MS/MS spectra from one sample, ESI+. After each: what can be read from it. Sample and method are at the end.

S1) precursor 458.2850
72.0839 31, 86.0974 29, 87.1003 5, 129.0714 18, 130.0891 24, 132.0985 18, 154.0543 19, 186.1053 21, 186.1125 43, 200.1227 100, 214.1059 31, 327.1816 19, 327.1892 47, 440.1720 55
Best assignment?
Tentative composition C22H40N3O7+. This ion alone may not settle the call. RT = 1021 s

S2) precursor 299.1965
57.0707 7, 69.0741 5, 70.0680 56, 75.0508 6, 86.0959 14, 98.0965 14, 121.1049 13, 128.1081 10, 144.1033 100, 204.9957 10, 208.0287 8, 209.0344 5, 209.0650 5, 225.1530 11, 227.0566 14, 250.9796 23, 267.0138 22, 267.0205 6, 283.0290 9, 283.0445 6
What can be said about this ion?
Low-mass fragments fit 144.1033 C7H14NO2+, 128.1081 C7H14NO+, 98.0965 C6H12N+, 86.0959 C5H12N+, 57.0707 C4H9+. RT = 1023 s

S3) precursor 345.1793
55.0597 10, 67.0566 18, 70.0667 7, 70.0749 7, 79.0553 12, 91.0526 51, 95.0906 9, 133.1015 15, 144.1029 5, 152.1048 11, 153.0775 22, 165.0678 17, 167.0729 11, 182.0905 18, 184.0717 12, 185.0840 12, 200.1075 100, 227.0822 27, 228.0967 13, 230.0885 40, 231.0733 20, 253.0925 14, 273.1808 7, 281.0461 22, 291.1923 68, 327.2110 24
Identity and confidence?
Low-mass fragments fit 144.1029 C7H14NO2+, 133.1015 C10H13+, 79.0553 C6H7+. RT = 1022 s

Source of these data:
Source given for the study: vinegar
Instrument: Agilent 5977B,  TripleTOF5600
Material: commercial vinegar
Study: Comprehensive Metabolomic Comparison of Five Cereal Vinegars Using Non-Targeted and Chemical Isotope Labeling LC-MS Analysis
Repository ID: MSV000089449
